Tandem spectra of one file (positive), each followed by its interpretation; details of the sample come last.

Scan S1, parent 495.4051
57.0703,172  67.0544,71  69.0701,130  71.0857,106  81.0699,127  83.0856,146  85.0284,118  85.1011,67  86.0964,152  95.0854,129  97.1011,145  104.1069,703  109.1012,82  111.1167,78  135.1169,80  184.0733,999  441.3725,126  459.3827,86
Precursor loses 3 H2O to 441.3725. By mass alone: 135.1169 C10H15+, 111.1167 C8H15+, 109.1012 C8H13+, 104.1069 C5H14NO+, 97.1011 C7H13+, 95.0854 C7H11+, 86.0964 C5H12N+, 85.1011 C6H13+, 85.0284 C4H5O2+, 83.0856 C6H11+, 81.0699 C6H9+, 71.0857 C5H11+, 69.0701 C5H9+, 67.0544 C5H7+, 57.0703 C4H9+. Commonly read as 104.1069 (choline), though other structures fit. Formula: undetermined. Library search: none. RT = 5.7 min

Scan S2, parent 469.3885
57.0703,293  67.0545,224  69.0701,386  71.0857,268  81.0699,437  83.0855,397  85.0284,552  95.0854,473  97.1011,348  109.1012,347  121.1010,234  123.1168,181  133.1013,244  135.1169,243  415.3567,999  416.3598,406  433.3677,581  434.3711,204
Precursor loses 2 H2O to 433.3677, 3 H2O to 415.3567. Formula candidates: C28H53O5+ (score 0.66, explains 91%). Top candidate: [M+H]+ of C28H52O5. Under C28H53O5+: main product ions: 433.3677 C28H49O3+, 415.3567 C28H47O2+, 135.1169 C10H15+, 133.1013 C10H13+, 123.1168 C9H15+, 121.1010 C9H13+, 109.1012 C8H13+, 97.1011 C7H13+, 95.0854 C7H11+, 85.0284 C4H5O2+, 83.0855 C6H11+, 81.0699 C6H9+, 71.0857 C5H11+, 69.0701 C5H9+, 67.0545 C5H7+, 57.0703 C4H9+. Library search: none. RT = 5.7 min

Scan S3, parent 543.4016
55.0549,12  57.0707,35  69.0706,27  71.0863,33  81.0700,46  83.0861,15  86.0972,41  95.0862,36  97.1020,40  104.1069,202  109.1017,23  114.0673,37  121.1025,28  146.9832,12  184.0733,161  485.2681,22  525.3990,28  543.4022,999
By mass alone: 109.1017 C8H13+, 104.1069 C5H14NO+, 97.1020 C7H13+, 95.0862 C7H11+, 86.0972 C5H12N+, 83.0861 C6H11+, 81.0700 C6H9+, 71.0863 C5H11+, 69.0706 C5H9+, 57.0707 C4H9+, 55.0549 C4H7+. Commonly read as 104.1069 (choline), though other structures fit. Formula: undetermined. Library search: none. RT = 5.6 min

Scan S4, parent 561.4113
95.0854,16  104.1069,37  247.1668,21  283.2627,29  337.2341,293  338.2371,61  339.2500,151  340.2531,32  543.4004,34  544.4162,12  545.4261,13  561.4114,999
Best ion formula, uncertain: C32H58NaO6+. A better scan would help confirm this. RT = 5.6 min.
Annotated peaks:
95.0854 C7H11+
247.1668 C14H24NaO2+
283.2627 C18H35O2+
337.2341 C18H34NaO4+
339.2500 C18H36NaO4+
543.4004 C32H56NaO5+ loss of H2O
561.4114 precursor

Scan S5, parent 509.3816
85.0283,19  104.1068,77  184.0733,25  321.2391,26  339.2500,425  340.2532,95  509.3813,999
Best ion formula, uncertain: C28H54NaO6+. RT = 5.6 min.
Annotated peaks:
85.0283 C4H5O2+
321.2391 C18H34NaO3+
339.2500 C18H36NaO4+
509.3813 precursor

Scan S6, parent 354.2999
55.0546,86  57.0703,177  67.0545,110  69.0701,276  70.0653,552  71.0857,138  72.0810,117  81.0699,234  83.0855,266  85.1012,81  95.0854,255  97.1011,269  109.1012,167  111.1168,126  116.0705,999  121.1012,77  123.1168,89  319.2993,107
Tentatively N-Palmitoyl proline, CCCCCCCCCCCCCCCC(=O)N1CCCC1C(=O)O or a related isomer (C21H39NO3, [M+H]+). Class: Carboxylic acids and derivatives. RT = 5.6 min.
Candidates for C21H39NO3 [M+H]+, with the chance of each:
N-Palmitoyl proline, CCCCCCCCCCCCCCCC(=O)N1CCCC1C(=O)O 70%
not listed 30%
Annotated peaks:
55.0546 C4H7+
57.0703 C4H9+
67.0545 C5H7+
69.0701 C5H9+
70.0653 C4H8N+
71.0857 C5H11+
72.0810 C4H10N+
81.0699 C6H9+
83.0855 C6H11+
85.1012 C6H13+
95.0854 C7H11+
97.1011 C7H13+
109.1012 C8H13+
111.1168 C8H15+
116.0705 C5H10NO2+
121.1012 C9H13+
123.1168 C9H15+

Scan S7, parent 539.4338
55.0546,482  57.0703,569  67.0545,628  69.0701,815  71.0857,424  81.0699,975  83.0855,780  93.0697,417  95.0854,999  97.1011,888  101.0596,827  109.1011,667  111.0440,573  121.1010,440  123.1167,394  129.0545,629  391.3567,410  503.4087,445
By mass alone: 123.1167 C9H15+, 121.1010 C9H13+, 109.1011 C8H13+, 97.1011 C7H13+, 95.0854 C7H11+, 93.0697 C7H9+, 83.0855 C6H11+, 81.0699 C6H9+, 71.0857 C5H11+, 69.0701 C5H9+, 67.0545 C5H7+, 57.0703 C4H9+, 55.0546 C4H7+. Formula: undetermined. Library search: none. RT = 5.6 min

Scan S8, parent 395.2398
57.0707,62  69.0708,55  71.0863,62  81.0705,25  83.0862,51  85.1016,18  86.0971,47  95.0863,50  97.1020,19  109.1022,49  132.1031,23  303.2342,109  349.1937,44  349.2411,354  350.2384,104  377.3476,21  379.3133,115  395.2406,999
By mass alone: 97.1020 C7H13+, 95.0863 C7H11+, 86.0971 C5H12N+, 83.0862 C6H11+, 81.0705 C6H9+, 71.0863 C5H11+, 69.0708 C5H9+, 57.0707 C4H9+. Formula: undetermined. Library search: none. RT = 5.7 min

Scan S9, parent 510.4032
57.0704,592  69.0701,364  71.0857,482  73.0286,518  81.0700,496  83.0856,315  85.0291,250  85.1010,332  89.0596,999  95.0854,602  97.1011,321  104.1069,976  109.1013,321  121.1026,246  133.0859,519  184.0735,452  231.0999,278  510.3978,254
By mass alone: 109.1013 C8H13+, 104.1069 C5H14NO+, 97.1011 C7H13+, 95.0854 C7H11+, 89.0596 C4H9O2+, 85.1010 C6H13+, 85.0291 C4H5O2+, 83.0856 C6H11+, 81.0700 C6H9+, 73.0286 C3H5O2+, 71.0857 C5H11+, 69.0701 C5H9+, 57.0704 C4H9+. Commonly read as 104.1069 (choline), 89.0596 (polyethylene glycol unit), though other structures fit. Formula: undetermined. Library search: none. RT = 5.7 min

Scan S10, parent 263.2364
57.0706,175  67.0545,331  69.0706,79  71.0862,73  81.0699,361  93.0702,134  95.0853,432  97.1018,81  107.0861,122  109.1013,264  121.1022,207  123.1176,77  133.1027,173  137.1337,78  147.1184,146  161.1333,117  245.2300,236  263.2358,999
The ion is C18H31O+. Class: Fatty Acyls. RT = 5.7 min.
Annotated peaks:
57.0706 C4H9+
67.0545 C5H7+
69.0706 C5H9+
71.0862 C5H11+
81.0699 C6H9+
93.0702 C7H9+
95.0853 C7H11+
97.1018 C7H13+
107.0861 C8H11+
109.1013 C8H13+
123.1176 C9H15+
161.1333 C12H17+
263.2358 precursor

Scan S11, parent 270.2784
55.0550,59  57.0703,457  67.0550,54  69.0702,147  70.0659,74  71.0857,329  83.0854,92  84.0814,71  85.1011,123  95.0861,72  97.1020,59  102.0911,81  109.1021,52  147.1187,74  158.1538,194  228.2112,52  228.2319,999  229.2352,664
Precursor loses C3H6 to 228.2319. By mass alone: 97.1020 C7H13+, 85.1011 C6H13+, 84.0814 C5H10N+, 83.0854 C6H11+, 71.0857 C5H11+, 70.0659 C4H8N+, 69.0702 C5H9+, 67.0550 C5H7+, 57.0703 C4H9+, 55.0550 C4H7+. Formula: undetermined. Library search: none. RT = 5.6 min

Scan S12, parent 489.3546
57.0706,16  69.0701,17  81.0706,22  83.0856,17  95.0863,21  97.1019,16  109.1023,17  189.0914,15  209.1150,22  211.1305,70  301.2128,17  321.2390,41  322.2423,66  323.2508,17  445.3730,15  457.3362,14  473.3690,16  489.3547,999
Best ion formula, uncertain: C30H49O5+. A better scan would help confirm this. RT = 5.6 min

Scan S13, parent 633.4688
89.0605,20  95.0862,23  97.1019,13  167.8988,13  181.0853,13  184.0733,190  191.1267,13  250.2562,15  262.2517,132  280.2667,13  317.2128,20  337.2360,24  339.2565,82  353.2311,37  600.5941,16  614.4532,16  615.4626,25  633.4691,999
By mass alone: 97.1019 C7H13+, 95.0862 C7H11+, 89.0605 C4H9O2+. Formula: undetermined. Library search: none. RT = 5.7 min

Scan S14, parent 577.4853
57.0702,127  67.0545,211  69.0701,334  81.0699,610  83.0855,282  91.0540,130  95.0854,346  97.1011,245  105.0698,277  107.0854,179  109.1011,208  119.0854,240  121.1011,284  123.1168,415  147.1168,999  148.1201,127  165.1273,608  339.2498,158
Best ion formula, uncertain: C36H65O5+. A better scan would help confirm this. RT = 5.7 min.
Annotated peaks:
57.0702 C4H9+
67.0545 C5H7+
69.0701 C5H9+
81.0699 C6H9+
83.0855 C6H11+
91.0540 C7H7+
95.0854 C7H11+
97.1011 C7H13+
105.0698 C8H9+
107.0854 C8H11+
109.1011 C8H13+
119.0854 C9H11+
121.1011 C9H13+
123.1168 C9H15+
147.1168 C11H15+
165.1273 C11H17O+

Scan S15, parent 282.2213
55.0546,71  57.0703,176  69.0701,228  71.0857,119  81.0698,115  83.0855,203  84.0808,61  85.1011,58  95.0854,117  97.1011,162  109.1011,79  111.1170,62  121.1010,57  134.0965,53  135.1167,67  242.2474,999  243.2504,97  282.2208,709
By mass alone: 135.1167 C10H15+, 134.0965 C9H12N+, 121.1010 C9H13+, 111.1170 C8H15+, 109.1011 C8H13+, 97.1011 C7H13+, 95.0854 C7H11+, 85.1011 C6H13+, 84.0808 C5H10N+, 83.0855 C6H11+, 81.0698 C6H9+, 71.0857 C5H11+, 69.0701 C5H9+, 57.0703 C4H9+, 55.0546 C4H7+. Formula: undetermined. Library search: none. RT = 5.7 min

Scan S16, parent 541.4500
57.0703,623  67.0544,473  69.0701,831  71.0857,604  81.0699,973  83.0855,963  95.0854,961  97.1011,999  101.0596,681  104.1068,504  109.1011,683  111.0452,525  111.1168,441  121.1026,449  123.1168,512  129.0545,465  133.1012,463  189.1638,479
By mass alone: 133.1012 C10H13+, 123.1168 C9H15+, 111.1168 C8H15+, 109.1011 C8H13+, 104.1068 C5H14NO+, 97.1011 C7H13+, 95.0854 C7H11+, 83.0855 C6H11+, 81.0699 C6H9+, 71.0857 C5H11+, 69.0701 C5H9+, 67.0544 C5H7+, 57.0703 C4H9+. Commonly read as 104.1068 (choline), though other structures fit. Formula: undetermined. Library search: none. RT = 5.7 min

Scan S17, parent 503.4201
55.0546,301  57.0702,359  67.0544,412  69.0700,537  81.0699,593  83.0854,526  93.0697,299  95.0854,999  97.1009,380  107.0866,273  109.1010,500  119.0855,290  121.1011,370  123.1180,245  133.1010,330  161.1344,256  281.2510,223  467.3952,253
Formula candidates: C31H55N2O3+ (score 0.88, explains 75%). Top candidate: [M+H]+ of C31H54N2O3. Under C31H55N2O3+: fragments: 133.1010 C10H13+, 121.1011 C9H13+, 119.0855 C9H11+, 109.1010 C8H13+, 97.1009 C7H13+, 95.0854 C7H11+, 93.0697 C7H9+, 83.0854 C6H11+, 81.0699 C6H9+, 69.0700 C5H9+, 67.0544 C5H7+, 57.0702 C4H9+, 55.0546 C4H7+. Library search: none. RT = 5.7 min

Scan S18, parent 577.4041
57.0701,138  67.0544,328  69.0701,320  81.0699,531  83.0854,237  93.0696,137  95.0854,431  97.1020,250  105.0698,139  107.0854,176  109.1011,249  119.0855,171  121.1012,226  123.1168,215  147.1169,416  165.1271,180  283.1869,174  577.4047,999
Likely formula C32H58O7 ([M+Na]+, ion C32H58NaO7+). A better scan would help confirm this. RT = 5.7 min.
Annotated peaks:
57.0701 C4H9+
67.0544 C5H7+
69.0701 C5H9+
81.0699 C6H9+
83.0854 C6H11+
93.0696 C7H9+
95.0854 C7H11+
97.1020 C7H13+
105.0698 C8H9+
107.0854 C8H11+
109.1011 C8H13+
119.0855 C9H11+
121.1012 C9H13+
123.1168 C9H15+
147.1169 C11H15+
165.1271 C11H17O+
283.1869 C14H28NaO4+
577.4047 precursor

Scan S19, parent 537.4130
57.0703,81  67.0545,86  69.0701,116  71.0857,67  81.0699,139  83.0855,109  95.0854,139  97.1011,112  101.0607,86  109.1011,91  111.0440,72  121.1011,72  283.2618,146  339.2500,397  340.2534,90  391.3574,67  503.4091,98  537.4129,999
Precursor loses C6H10O4 to 391.3574. By mass alone: 121.1011 C9H13+, 109.1011 C8H13+, 97.1011 C7H13+, 95.0854 C7H11+, 83.0855 C6H11+, 81.0699 C6H9+, 71.0857 C5H11+, 69.0701 C5H9+, 67.0545 C5H7+, 57.0703 C4H9+. Formula: undetermined. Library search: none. RT = 5.7 min

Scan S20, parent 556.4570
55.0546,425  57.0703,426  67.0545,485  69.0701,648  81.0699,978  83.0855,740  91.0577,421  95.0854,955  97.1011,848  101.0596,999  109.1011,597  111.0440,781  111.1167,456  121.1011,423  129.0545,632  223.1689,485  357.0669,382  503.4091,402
Best ion formula, uncertain: C32H62NO6+. RT = 5.6 min.
Annotated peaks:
55.0546 C4H7+
57.0703 C4H9+
67.0545 C5H7+
69.0701 C5H9+
81.0699 C6H9+
83.0855 C6H11+
95.0854 C7H11+
97.1011 C7H13+
101.0596 C5H9O2+
109.1011 C8H13+
111.0440 C6H7O2+
111.1167 C8H15+
121.1011 C9H13+
129.0545 C6H9O3+
223.1689 C14H23O2+
503.4091 C32H55O4+ loss of 2 H2O + NH3

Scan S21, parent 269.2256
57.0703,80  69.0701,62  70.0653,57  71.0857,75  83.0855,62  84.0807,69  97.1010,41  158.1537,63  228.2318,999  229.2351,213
By mass alone: 83.0855 C6H11+, 71.0857 C5H11+, 69.0701 C5H9+, 57.0703 C4H9+. Formula: undetermined. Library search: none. RT = 5.6 min

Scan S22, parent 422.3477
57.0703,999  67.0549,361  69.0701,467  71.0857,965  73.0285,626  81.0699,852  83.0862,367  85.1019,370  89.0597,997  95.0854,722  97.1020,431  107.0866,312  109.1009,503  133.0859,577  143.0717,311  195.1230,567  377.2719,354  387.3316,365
Best ion formula, uncertain: C22H48NO6+. A better scan would help confirm this. RT = 5.7 min.
Annotated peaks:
57.0703 C4H9+
67.0549 C5H7+
69.0701 C5H9+
71.0857 C5H11+
73.0285 C3H5O2+
81.0699 C6H9+
83.0862 C6H11+
85.1019 C6H13+
95.0854 C7H11+
97.1020 C7H13+
109.1009 C8H13+
195.1230 C8H19O5+

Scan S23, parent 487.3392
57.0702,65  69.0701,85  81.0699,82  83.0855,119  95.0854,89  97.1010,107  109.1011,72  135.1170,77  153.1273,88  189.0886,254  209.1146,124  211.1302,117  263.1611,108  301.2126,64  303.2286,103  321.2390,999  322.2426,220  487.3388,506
By mass alone: 135.1170 C10H15+, 109.1011 C8H13+, 97.1010 C7H13+, 95.0854 C7H11+, 83.0855 C6H11+, 81.0699 C6H9+, 69.0701 C5H9+, 57.0702 C4H9+. Formula candidates: C28H48NaO5+ (score 0.09, explains 93%). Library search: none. RT = 5.6 min

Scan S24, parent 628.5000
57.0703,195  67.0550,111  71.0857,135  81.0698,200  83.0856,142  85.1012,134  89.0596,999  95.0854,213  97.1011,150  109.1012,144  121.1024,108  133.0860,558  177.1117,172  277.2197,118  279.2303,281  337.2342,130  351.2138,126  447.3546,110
Tentatively CCCCCCCCCCCCCCOCCOCCOCCOCCOCCOCCOCCOCCOCCO or a related isomer (C32H66O10, [M+NH4]+). RT = 5.6 min.
Candidates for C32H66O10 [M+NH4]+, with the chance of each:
CCCCCCCCCCCCCCOCCOCCOCCOCCOCCOCCOCCOCCOCCO 40%
not listed 60%
Annotated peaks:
57.0703 C4H9+
67.0550 C5H7+
71.0857 C5H11+
81.0698 C6H9+
83.0856 C6H11+
85.1012 C6H13+
89.0596 C4H9O2+
95.0854 C7H11+
97.1011 C7H13+
109.1012 C8H13+
133.0860 C6H13O3+
177.1117 C8H17O4+
279.2303 C18H31O2+

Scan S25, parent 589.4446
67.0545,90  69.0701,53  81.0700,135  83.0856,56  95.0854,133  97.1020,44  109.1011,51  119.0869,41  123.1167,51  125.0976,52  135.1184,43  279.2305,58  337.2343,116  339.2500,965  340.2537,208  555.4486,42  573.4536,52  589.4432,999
By mass alone: 123.1167 C9H15+, 109.1011 C8H13+, 95.0854 C7H11+, 83.0856 C6H11+, 81.0700 C6H9+, 69.0701 C5H9+, 67.0545 C5H7+. Formula: undetermined. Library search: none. RT = 5.7 min

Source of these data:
Sample origin: Homo sapiens
Instrument: Q Exactive
Preparation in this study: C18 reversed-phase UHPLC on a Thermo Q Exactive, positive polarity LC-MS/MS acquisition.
Material: blood plasma
Method: C18 RP-UHPLC, positive mode, Q Exactive
Dataset: ONR HumanStudy
Keywords: Sleep
